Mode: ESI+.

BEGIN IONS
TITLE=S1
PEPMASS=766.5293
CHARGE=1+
121.0645 17 C8H9O+
131.0699 10 C6H11O3+
133.0856 100 C6H13O3+
147.0800 15 C10H11O+
149.0956 7 C10H13O+
163.1109 5 C11H15O+
165.0905 17 C10H13O2+
175.0964 5 C8H15O4+
177.1115 21 C8H17O4+
191.1059 5 C12H15O2+
193.1212 5 C12H17O2+
209.1163 4 C12H17O3+
247.2047 57 C17H27O+
273.2203 6 C19H29O+
291.2308 71 C19H31O2+
END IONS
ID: Tentatively CCCCCCCCCc1ccc(OCCOCCOCCOCCOCCOCCOCCOCCOCCOCCOCCOCCO)cc1 or a related isomer (C39H72O13, [M+NH4]+). Class: Phenol ethers. Confidence 0.53. RT = 12.4 min.
Candidates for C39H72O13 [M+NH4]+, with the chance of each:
- CCCCCCCCCc1ccc(OCCOCCOCCOCCOCCOCCOCCOCCOCCOCCOCCOCCO)cc1, p=0.29
- CCC(C)CCC(CC)c1ccc(OCCOCCOCCOCCOCCOCCOCCOCCOCCOCCOCCOCCO)cc1, p=0.04
- CCCCCCC(C)(C)c1ccc(OCCOCCOCCOCCOCCOCCOCCOCCOCCOCCOCCOCCO)cc1, p=0.03
- none of these, p=0.64

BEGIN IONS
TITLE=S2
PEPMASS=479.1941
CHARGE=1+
117.0097 62
127.0150 57 C2H8O4P+
147.0200 44 C5H8O3P+
163.0513 5 C6H12O3P+
165.0304 12 C5H10O4P+
179.0460 36 C6H12O4P+
193.0616 7 C7H14O4P+
195.0410 10 C6H12O5P+
206.9807 6 C2H9O7P2+
209.0564 22 C7H14O5P+
211.0510 10 C10H12O3P+
227.0670 13
243.0172 28 C6H13O6P2+
273.0279 100 C7H15O7P2+
323.1760 11 C18H28O3P+
353.1864 19 C19H30O4P+
423.1320 12 C17H29O8P2+
479.1937 34 C21H37O8P2+ (precursor)
END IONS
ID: Ion C21H37O8P2+, likely [M+H]+ of C21H36O8P2; structure open. Confidence 0.81. RT = 12.5 min.
Candidates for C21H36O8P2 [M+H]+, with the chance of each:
- COP(=O)(OC)OCC1(CO)COP(Oc2ccc(C(C)(C)C)cc2C(C)(C)C)OC1 (in silico), p=0.13
- none of these, p=0.87

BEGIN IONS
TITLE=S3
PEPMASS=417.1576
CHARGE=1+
91.0542 1 C7H7+
117.0098 11
133.1009 1 C10H13+
145.0489 3
147.0201 6 C5H8O3P+
147.1164 12 C11H15+
159.0204 1 C6H8O3P+
159.0796 1 C11H11O+
161.1319 2 C12H17+
163.0151 1
165.0306 6
189.1632 2 C14H21+
210.9912 2 C5H9O5P2+
215.0825 2 C10H16O3P+
215.1423 3 C15H19O+
223.0512 4 C11H12O3P+
229.0018 19 C5H11O6P2+
279.1136 4 C15H20O3P+
305.0331 5 C11H15O6P2+
339.2529 1
361.0955 12 C15H23O6P2+
387.1499 1
417.1581 100 C19H31O6P2+ (precursor)
END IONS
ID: Ion C19H31O6P2+, likely [M+H]+ of C19H30O6P2; structure open. Confidence 0.81. RT = 12.5 min.
Candidates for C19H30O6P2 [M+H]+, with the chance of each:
- CC(C)(C)c1ccc(OP2OCC3(COP(O)OC3)CO2)c(C(C)(C)C)c1, p=0.57
- none of these, p=0.43

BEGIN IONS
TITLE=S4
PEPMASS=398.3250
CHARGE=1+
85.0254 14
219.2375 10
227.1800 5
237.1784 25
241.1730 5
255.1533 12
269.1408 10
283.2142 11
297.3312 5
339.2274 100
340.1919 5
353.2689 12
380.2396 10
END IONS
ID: Best ion formula, uncertain: C23H44NO4+. Some main peaks are unassigned, so the spectrum may be mixed. RT = 12.9 min

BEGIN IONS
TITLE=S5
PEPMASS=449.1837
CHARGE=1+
97.0047 8 CH6O3P+
117.0097 100
147.0201 47 C5H8O3P+
149.0357 12 C5H10O3P+
159.0200 5 C6H8O3P+
165.0305 27 C5H10O4P+
179.0460 12 C6H12O4P+
197.0567 5
210.9912 5 C5H9O5P2+
213.0067 15 C5H11O5P2+
215.0820 5 C10H16O3P+
243.0172 72 C6H13O6P2+
331.0850 4 C14H21O5P2+
353.1870 7 C19H30O4P+
361.0952 13 C15H23O6P2+
387.1480 4 C18H29O5P2+
417.1577 14 C19H31O6P2+
449.1833 5 C20H35O7P2+ (precursor)
END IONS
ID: Best ion formula, uncertain: C20H35O7P2+. Confidence 0.58. RT = 13.0 min

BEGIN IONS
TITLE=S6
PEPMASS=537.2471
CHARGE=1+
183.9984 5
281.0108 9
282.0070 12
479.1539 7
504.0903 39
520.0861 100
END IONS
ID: Likely siloxane background ion. A better scan would help confirm this. Confidence 0.93. RT = 13.1 min

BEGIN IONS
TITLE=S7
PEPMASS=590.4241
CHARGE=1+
104.1067 10
121.0644 27 C8H9O+
131.0698 5 C6H11O3+
133.0855 100
147.0800 12 C10H11O+
165.0905 34 C10H13O2+
177.1115 23
191.1057 5 C12H15O2+
209.1161 14 C12H17O3+
247.2047 43 C17H27O+
273.2204 5 C19H29O+
291.2309 73 C19H31O2+
335.2568 6
447.2575 6 C22H39O9+
531.2461 20
END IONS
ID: Tentatively CCCCCCCCCc1ccc(OCCOCCOCCOCCOCCOCCOCCOCCO)cc1 or a related isomer (C31H56O9, [M+NH4]+). Confidence 0.52. RT = 13.1 min.
Candidates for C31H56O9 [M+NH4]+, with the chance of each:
- CCCCCCCCCc1ccc(OCCOCCOCCOCCOCCOCCOCCOCCO)cc1, p=0.23
- CCCCCCC(C)(C)c1ccc(OCCOCCOCCOCCOCCOCCOCCOCCO)cc1, p=0.08
- CCCCC(CCCC)c1ccc(OCCOCCOCCOCCOCCOCCOCCOCCO)cc1, p=0.04
- CCC(C)CCC(CC)c1ccc(OCCOCCOCCOCCOCCOCCOCCOCCO)cc1, p=0.04
- none of these, p=0.61

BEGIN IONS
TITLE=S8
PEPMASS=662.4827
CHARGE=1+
121.0644 25 C8H9O+
131.0697 7 C6H11O3+
133.0855 100
147.0800 12 C10H11O+
149.0955 6 C10H13O+
165.0903 26 C10H13O2+
177.1114 18
191.1058 7 C12H15O2+
209.1161 10 C12H17O3+
247.2045 48 C17H27O+
273.2200 6 C19H29O+
291.2307 66 C19H31O2+
335.2581 5 C21H35O3+
662.4821 10 C35H68NO10+ (precursor)
END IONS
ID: Ion C35H68NO10+, likely [M+NH4]+ of C35H64O10; structure open. Confidence 0.84. RT = 13.1 min.
Candidates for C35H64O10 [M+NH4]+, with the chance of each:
- CCCCCCCCCc1ccc(OCCOCCOCCOCCOCCOCCOCCOCCOCCOCC)cc1, p=0.18
- CCCCCCCCCCCc1ccc(OCCOCCOCCOCCOCCOCCOCCOCCOCCO)cc1 (in silico), p=0.04
- none of these, p=0.78

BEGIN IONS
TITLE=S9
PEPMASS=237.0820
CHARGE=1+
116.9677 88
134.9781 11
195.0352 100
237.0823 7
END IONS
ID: Reads as calcium adduct ion (CaC8H21O3S+). Confidence 0.93. RT = 13.3 min

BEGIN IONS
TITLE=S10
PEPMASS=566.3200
104.1067 52 C5H14NO+
146.9812 4 C2H5NaO4P+
507.2463 100 C25H41NaO7P+
566.3198 13 C28H50NNaO7P+ (precursor)
END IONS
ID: Probably LPC 20:4, C28H50NO7P, as [M+Na]+. Confidence 0.89. RT = 13.3 min

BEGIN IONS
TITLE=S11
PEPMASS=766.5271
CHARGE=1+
121.0643 23 C8H9O+
131.0700 11 C6H11O3+
133.0854 100 C6H13O3+
135.0799 8 C9H11O+
147.0799 18 C10H11O+
149.0956 13 C10H13O+
163.1112 9 C11H15O+
165.0903 17 C10H13O2+
175.0956 6 C8H15O4+
177.1113 22 C8H17O4+
191.1056 4 C12H15O2+
193.1215 4 C12H17O2+
209.1159 6 C12H17O3+
247.2044 52 C17H27O+
273.2211 6 C19H29O+
291.2306 67 C19H31O2+
END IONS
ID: Tentatively CCCCCCCCCc1ccc(OCCOCCOCCOCCOCCOCCOCCOCCOCCOCCOCCOCCO)cc1 or a related isomer (C39H72O13, [M+NH4]+). Class: Phenol ethers. Confidence 0.53. RT = 13.4 min.
Candidates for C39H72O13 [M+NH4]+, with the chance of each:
- CCCCCCCCCc1ccc(OCCOCCOCCOCCOCCOCCOCCOCCOCCOCCOCCOCCO)cc1, p=0.29
- CCC(C)CCC(CC)c1ccc(OCCOCCOCCOCCOCCOCCOCCOCCOCCOCCOCCOCCO)cc1, p=0.04
- CCCCCCC(C)(C)c1ccc(OCCOCCOCCOCCOCCOCCOCCOCCOCCOCCOCCOCCO)cc1, p=0.03
- none of these, p=0.64

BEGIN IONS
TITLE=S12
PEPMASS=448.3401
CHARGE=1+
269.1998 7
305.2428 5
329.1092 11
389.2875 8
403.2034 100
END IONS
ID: Best ion formula, uncertain: C27H46NO4+. Some main peaks are unassigned, so the spectrum may be mixed. RT = 13.4 min

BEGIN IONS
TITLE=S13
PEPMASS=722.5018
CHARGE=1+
121.0644 20 C8H9O+
131.0699 10 C6H11O3+
133.0855 100 C6H13O3+
135.0800 7 C9H11O+
147.0800 16 C10H11O+
149.0956 16 C10H13O+
163.1113 7 C11H15O+
165.0904 19 C10H13O2+
177.1114 21 C8H17O4+
191.1059 6 C12H15O2+
193.1215 4 C12H17O2+
209.1163 7 C12H17O3+
247.2047 50 C17H27O+
273.2200 7 C19H29O+
289.2516 4 C20H33O+
291.2308 74 C19H31O2+
335.2574 4 C21H35O3+
END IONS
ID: Tentatively CCCCCCCCCc1ccc(OCCOCCOCCOCCOCCOCCOCCOCCOCCOCCOCCO)cc1 or a related isomer (C37H68O12, [M+NH4]+). Class: Phenol ethers. Confidence 0.53. RT = 13.5 min.
Candidates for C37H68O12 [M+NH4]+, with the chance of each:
- CCCCCCCCCc1ccc(OCCOCCOCCOCCOCCOCCOCCOCCOCCOCCOCCO)cc1, p=0.28
- CCCCCCC(C)(C)c1ccc(OCCOCCOCCOCCOCCOCCOCCOCCOCCOCCOCCO)cc1, p=0.05
- CCC(C)CCC(CC)c1ccc(OCCOCCOCCOCCOCCOCCOCCOCCOCCOCCOCCO)cc1, p=0.05
- CCCCCC(C)(CC)c1ccc(OCCOCCOCCOCCOCCOCCOCCOCCOCCOCCOCCO)cc1, p=0.04
- none of these, p=0.58

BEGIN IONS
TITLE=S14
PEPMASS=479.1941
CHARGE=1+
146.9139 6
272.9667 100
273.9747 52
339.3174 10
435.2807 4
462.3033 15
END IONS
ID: Best ion formula, uncertain: C21H37O8P2+. A better scan would help confirm this. Some main peaks are unassigned, so the spectrum may be mixed. RT = 13.6 min

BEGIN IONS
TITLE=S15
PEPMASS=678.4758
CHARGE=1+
121.0644 18 C8H9O+
131.0698 7 C6H11O3+
133.0855 100 C6H13O3+
135.0801 6 C9H11O+
147.0800 16 C10H11O+
149.0956 13 C10H13O+
163.1112 5 C11H15O+
165.0903 22 C10H13O2+
175.0961 4 C8H15O4+
177.1115 20 C8H17O4+
191.1058 6 C12H15O2+
209.1162 8 C12H17O3+
247.2045 47 C17H27O+
273.2201 8 C19H29O+
291.2307 70 C19H31O2+
335.2561 4 C21H35O3+
END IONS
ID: Tentatively CCCCCCCCCc1ccc(OCCOCCOCCOCCOCCOCCOCCOCCOCCOCCO)cc1 or a related isomer (C35H64O11, [M+NH4]+). Class: Phenol ethers. Confidence 0.53. RT = 13.6 min.
Candidates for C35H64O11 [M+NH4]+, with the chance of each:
- CCCCCCCCCc1ccc(OCCOCCOCCOCCOCCOCCOCCOCCOCCOCCO)cc1, p=0.19
- CC(C)CC(C)CC(C)c1ccc(OCCOCCOCCOCCOCCOCCOCCOCCOCCOCCO)cc1, p=0.06
- CCC(C)CCC(CC)c1ccc(OCCOCCOCCOCCOCCOCCOCCOCCOCCOCCO)cc1, p=0.06
- CCCCCCC(C)(C)c1ccc(OCCOCCOCCOCCOCCOCCOCCOCCOCCOCCO)cc1, p=0.04
- CC(C)CCCCCCc1ccc(OCCOCCOCCOCCOCCOCCOCCOCCOCCOCCO)cc1, p=0.03
- none of these, p=0.62

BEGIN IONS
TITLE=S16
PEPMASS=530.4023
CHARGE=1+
91.0541 8 C7H7+
93.0696 6 C7H9+
95.0852 7 C7H11+
103.0387 68 C4H7O3+
105.0696 6 C8H9+
109.1008 5 C8H13+
117.0701 4 C9H9+
119.0851 14 C9H11+
121.0644 48 C8H9O+
121.1007 8 C9H13+
131.0854 7 C10H11+
133.0854 100
147.0797 10 C10H11O+
147.1163 4 C11H15+
149.0956 5 C10H13O+
157.0490 16 C7H9O4+
157.1006 5 C12H13+
165.0903 64 C10H13O2+
177.1113 27
203.1785 15 C15H23+
209.1159 25 C12H17O3+
247.2046 31 C17H27O+
248.2081 5
269.2252 6 C20H29+
271.1528 10 C14H23O5+
273.2212 4 C19H29O+
291.2307 65 C19H31O2+
292.2343 6
300.9083 6
315.1785 7 C16H27O6+
330.2778 6
335.2566 6
359.2049 62 C18H31O7+
389.2647 29
485.3452 20 C27H49O7+
530.4016 25 C29H56NO7+ (precursor)
END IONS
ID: Ion C29H56NO7+, likely [M+NH4]+ of C29H52O7; structure open. Confidence 0.71. RT = 13.9 min.
Candidates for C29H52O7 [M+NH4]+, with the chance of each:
- CCCCCCCCCc1ccc(OCCOCCOCCOCCOCCOCCOCC)cc1, p=0.07
- CCCCCCCCCCCc1ccc(OCCOCCOCCOCCOCCOCCO)cc1 (in silico), p=0.03
- CC(C)OCCOCCOCCOCCOCCOCCOc1ccc(C(C)(C)CC(C)(C)C)cc1 (in silico), p=0.03
- none of these, p=0.87

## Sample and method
Source: Mus musculus
Instrument: LTQ Orbitrap Velos
Run details: material: lung; method: lipidomics LC-MS/MS positive mode, LTQ Orbitrap Velos; time: 1 days
Data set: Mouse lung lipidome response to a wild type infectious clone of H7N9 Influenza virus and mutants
Tags: omics, lipidomics, H7N9
